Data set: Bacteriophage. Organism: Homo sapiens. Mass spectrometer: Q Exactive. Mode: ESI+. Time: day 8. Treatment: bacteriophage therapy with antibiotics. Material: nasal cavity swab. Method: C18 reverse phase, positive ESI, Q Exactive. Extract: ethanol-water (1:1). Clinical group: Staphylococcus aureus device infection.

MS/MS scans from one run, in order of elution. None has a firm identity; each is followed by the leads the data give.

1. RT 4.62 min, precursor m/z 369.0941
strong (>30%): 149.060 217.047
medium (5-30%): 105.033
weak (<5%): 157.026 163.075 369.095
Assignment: Ranked ion formulas (unconfirmed): C18H18NaO7+ (score 0.68, explains 100%). Top candidate: [M+Na]+ of C18H18O7. Assuming C18H18NaO7+: fragments: 217.047 C10H10NaO4+, 149.060 C9H9O2+, 105.033 C7H5O+.

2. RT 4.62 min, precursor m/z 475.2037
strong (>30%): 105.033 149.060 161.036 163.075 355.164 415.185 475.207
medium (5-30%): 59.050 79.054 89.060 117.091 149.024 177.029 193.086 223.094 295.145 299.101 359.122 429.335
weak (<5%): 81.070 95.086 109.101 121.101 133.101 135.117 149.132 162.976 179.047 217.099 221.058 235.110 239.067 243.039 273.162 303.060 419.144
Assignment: Fragments with one fitting formula: 117.091 C6H13O2+, 89.060 C4H9O2+, 79.054 C6H7+, 59.050 C3H7O+.

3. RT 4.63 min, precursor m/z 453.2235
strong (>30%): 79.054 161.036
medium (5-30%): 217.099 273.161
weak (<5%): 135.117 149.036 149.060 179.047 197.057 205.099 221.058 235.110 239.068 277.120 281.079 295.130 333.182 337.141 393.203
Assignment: Fragments with one fitting formula: 79.054 C6H7+. Ranked ion formulas (unconfirmed): C20H38O9P+ (score 0.36, explains 100%).

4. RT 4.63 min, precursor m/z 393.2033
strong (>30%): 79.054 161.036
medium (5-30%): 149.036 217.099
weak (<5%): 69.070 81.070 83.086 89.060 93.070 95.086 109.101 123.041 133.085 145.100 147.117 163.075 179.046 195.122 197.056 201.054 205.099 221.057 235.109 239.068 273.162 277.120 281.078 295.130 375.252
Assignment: Fragments with one fitting formula: 79.054 C6H7+. Ranked ion formulas (unconfirmed): C18H34O7P+ (score 0.35, explains 94%).

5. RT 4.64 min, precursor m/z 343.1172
strong (>30%): 133.028 [C8H5O2+] 149.060 [C9H9O2+]
medium (5-30%): 105.034 [C7H5O+] 177.055 [C10H9O3+] 240.233
weak (<5%): 55.055 67.055 81.070 83.086 93.070 95.016 95.086 107.085 109.101 123.117 159.117 249.960 283.189 285.355 297.206 312.046 325.255
Assignment: Ion C19H19O6+, likely [M+H]+ of C19H18O6; structure open. Class: Benzene and substituted derivatives. (p = 0.83).
Chance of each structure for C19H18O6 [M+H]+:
2-[2-(2-oxo-2-phenylacetyl)oxyethoxy]ethyl benzoate, O=C(OCCOCCOC(=O)c1ccccc1)C(=O)c1ccccc1, p=0.30
O=Cc1ccccc1C(=O)OCCOCCOC(=O)c1ccccc1 (in silico), p=0.03
not listed, p=0.67

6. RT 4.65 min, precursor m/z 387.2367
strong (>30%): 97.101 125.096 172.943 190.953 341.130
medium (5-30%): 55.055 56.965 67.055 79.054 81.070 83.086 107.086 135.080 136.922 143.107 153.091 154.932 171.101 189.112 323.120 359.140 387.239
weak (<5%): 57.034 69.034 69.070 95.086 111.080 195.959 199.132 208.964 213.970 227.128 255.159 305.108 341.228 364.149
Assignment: Composition C20H35O7+; not identified further. A better scan would help confirm this. Much of the strong signal is not assigned to this ion.

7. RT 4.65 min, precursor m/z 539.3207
strong (>30%): 55.055 [C4H7+] 97.101 [C7H13+] 125.096 [C8H13O+] 153.091 [C9H13O2+] 189.112 [C9H17O4+] 227.128 [C12H19O4+]
medium (5-30%): 57.070 [C4H9+] 59.050 [C3H7O+] 67.055 [C5H7+] 69.034 [C4H5O+] 69.070 [C5H9+] 79.054 [C6H7+] 81.070 [C6H9+] 83.049 [C5H7O+] 83.086 [C6H11+] 89.060 [C4H9O2+] 93.070 [C7H9+] 95.086 [C7H11+] 107.086 [C8H11+] 109.064 [C7H9O+] 109.101 [C8H13+] 111.080 [C7H11O+] 121.065 [C8H9O+] 133.086 [C6H13O3+] 133.101 [C10H13+] 135.080 [C9H11O+] 143.107 [C8H15O2+] 171.102 [C9H15O3+] 221.952 317.297 320.061 352.149 354.132 369.227 [C20H33O6+] 539.318 [precursor]
Assignment: Best ion formula, uncertain: C29H47O9+. Another ion of the same compound would help confirm this. (p = 0.72)

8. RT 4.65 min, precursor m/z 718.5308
strong (>30%): 69.034 [C4H5O+] 89.060 [C4H9O2+] 133.086 [C6H13O3+]
medium (5-30%): 55.055 [C4H7+] 57.070 [C4H9+] 67.055 [C5H7+] 69.070 [C5H9+] 71.086 [C5H11+] 81.034 [C5H5O+] 81.070 [C6H9+] 83.086 [C6H11+] 85.101 [C6H13+] 87.044 [C4H7O2+] 95.085 [C7H11+] 97.101 [C7H13+] 109.101 [C8H13+] 111.117 [C8H15+] 117.091 [C6H13O2+] 125.132 [C9H17+] 131.085 [C10H11+] 177.113 [C8H17O4+]
weak (<5%): 80.953 104.089
Assignment: [M+NH4]+ of C35H72O13; a weak lead is CCCCCCCCCCCOCCOCCOCCOCCOCCOCCOCCOCCOCCOCCOCCOCCO or something close to it. (p = 0.52).
Chance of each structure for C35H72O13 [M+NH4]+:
CCCCCCCCCCCOCCOCCOCCOCCOCCOCCOCCOCCOCCOCCOCCOCCO, p=0.24
not listed, p=0.76

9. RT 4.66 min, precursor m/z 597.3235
strong (>30%): 125.096 [C8H13O+] 211.094 [C9H16NaO4+] 409.218 [C20H34NaO7+] 597.323 [precursor]
medium (5-30%): 55.055 [C4H7+] 67.055 [C5H7+] 83.086 [C6H11+] 89.060 [C4H9O2+] 97.101 [C7H13+] 107.085 [C8H11+] 183.099 [C8H16NaO3+] 189.112 [C9H17O4+] 227.129 [C12H19O4+] 437.214 [C21H34NaO8+] 583.776
weak (<5%): 76.987 [CHO4+] 79.054 [C6H7+] 90.072 93.070 [C7H9+] 290.262 338.915 430.188
Assignment: Best ion formula, uncertain: C29H50NaO11+.

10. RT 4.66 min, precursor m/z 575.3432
strong (>30%): 97.101 [C7H13+] 125.096 [C8H13O+] 189.112 [C9H17O4+] 227.128 [C12H19O4+] 369.227 [C20H33O6+] 387.237 [C20H35O7+]
medium (5-30%): 55.055 [C4H7+] 67.055 [C5H7+] 69.034 [C4H5O+] 79.055 [C6H7+] 81.070 [C6H9+] 83.049 [C5H7O+] 83.086 [C6H11+] 93.070 [C7H9+] 107.086 [C8H11+] 135.081 [C9H11O+] 143.107 [C8H15O2+] 153.091 [C9H13O2+] 171.102 [C9H15O3+] 245.138 [C12H21O5+] 397.222 [C21H33O7+] 415.232 [C21H35O8+] 539.323 [C29H47O9+ (loss of 2 H2O)] 557.328
weak (<5%): 193.121 199.133 [C11H19O3+] 350.825
Assignment: Best ion formula, uncertain: C29H51O11+.

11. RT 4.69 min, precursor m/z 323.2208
strong (>30%): 81.070 [C6H9+] 93.070 [C7H9+] 95.085 [C7H11+] 109.101 [C8H13+] 153.091 [C9H13O2+] 167.143 [C11H19O+] 172.943 190.953 207.138 [C13H19O2+] 277.216 [C18H29O2+ (loss of CH2O2)] 305.211 [C19H29O3+ (loss of H2O)] 323.220 [precursor]
medium (5-30%): 55.018 [C3H3O+] 55.055 [C4H7+] 56.965 57.070 [C4H9+] 67.055 [C5H7+] 69.070 [C5H9+] 83.086 [C6H11+] 97.065 [C6H9O+] 107.085 [C8H11+] 109.065 [C7H9O+] 119.086 [C9H11+] 123.080 [C8H11O+] 133.101 [C10H13+] 135.116 [C10H15+] 137.096 [C9H13O+] 147.080 [C10H11O+] 147.117 [C11H15+] 151.075 [C9H11O2+] 153.127 [C10H17O+] 154.932 179.142 [C12H19O+] 259.206 [C18H27O+ (loss of CH2O2 + H2O)] 287.200 [C19H27O2+ (loss of 2 H2O)] 295.228 [C18H31O3+ (loss of CO)]
Assignment: Best ion formula, uncertain: C19H31O4+. Another ion of the same compound would help confirm this. (p = 0.84)

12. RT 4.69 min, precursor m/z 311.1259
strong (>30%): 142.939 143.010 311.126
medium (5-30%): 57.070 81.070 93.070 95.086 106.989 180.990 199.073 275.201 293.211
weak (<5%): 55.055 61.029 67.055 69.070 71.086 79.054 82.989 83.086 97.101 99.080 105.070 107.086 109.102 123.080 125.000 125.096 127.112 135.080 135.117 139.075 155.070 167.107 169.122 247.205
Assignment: Fragments with one fitting formula: 95.086 C7H11+, 93.070 C7H9+, 81.070 C6H9+, 57.070 C4H9+.

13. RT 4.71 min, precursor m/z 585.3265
strong (>30%): 97.101 [C7H13+] 125.096 [C8H13O+] 189.112 [C9H17O4+] 227.128 [C12H19O4+] 397.222 [C21H33O7+]
medium (5-30%): 55.055 [C4H7+] 67.055 [C5H7+] 69.034 [C4H5O+] 69.070 [C5H9+] 79.054 [C6H7+] 81.070 [C6H9+] 83.086 [C6H11+] 89.060 [C4H9O2+] 93.070 [C7H9+] 107.086 [C8H11+] 109.101 [C8H13+] 133.086 [C6H13O3+] 135.080 [C9H11O+] 143.107 [C8H15O2+] 153.091 [C9H13O2+] 171.102 [C9H15O3+] 245.139 [C12H21O5+] 379.213 585.323 [precursor]
weak (<5%): 59.050 [C3H7O+] 65.038 88.036 90.063 95.086 186.820 198.194 229.845 415.233 [C21H35O8+] 447.348 449.487
Assignment: Best ion formula, uncertain: C30H49O11+.

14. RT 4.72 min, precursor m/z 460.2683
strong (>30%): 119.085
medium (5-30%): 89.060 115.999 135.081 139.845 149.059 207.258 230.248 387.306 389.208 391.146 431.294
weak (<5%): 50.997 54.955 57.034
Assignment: Fragments with one fitting formula: 135.081 C9H11O+, 119.085 C9H11+, 89.060 C4H9O2+. Ranked ion formulas (unconfirmed): C26H38NO6+ (score 0.45, explains 54%).

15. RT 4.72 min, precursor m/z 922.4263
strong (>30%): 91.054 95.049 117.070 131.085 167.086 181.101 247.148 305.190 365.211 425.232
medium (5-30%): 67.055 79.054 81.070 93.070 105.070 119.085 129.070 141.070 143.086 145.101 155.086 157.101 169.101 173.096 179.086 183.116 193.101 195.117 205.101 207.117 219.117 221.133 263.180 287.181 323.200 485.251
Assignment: Fragments with one fitting formula: 169.101 C13H13+, 157.101 C12H13+, 155.086 C12H11+, 145.101 C11H13+, 143.086 C11H11+, 141.070 C11H9+, 131.085 C10H11+, 129.070 C10H9+, 119.085 C9H11+, 117.070 C9H9+, 105.070 C8H9+, 95.049 C6H7O+, 93.070 C7H9+, 91.054 C7H7+, 81.070 C6H9+, 79.054 C6H7+, 67.055 C5H7+. Possible markers: 91.054 (benzyl or tropylium).

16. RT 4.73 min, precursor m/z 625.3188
strong (>30%): 142.938 211.094 [C9H16NaO4+] 311.126 337.235 [C18H34NaO4+] 437.214 [C21H34NaO8+] 625.320 [precursor]
medium (5-30%): 67.054 [C5H7+] 83.086 [C6H11+] 97.101 [C7H13+] 107.086 [C8H11+] 125.096 [C8H13O+] 189.111 [C9H17O4+] 227.128 [C12H19O4+]
weak (<5%): 68.975 89.955 135.080 [C9H11O+] 193.780 298.351 301.792 313.125 [C13H22NaO7+] 316.316 327.379 367.327 512.882 562.334
Assignment: Best ion formula, uncertain: C30H50NaO12+.
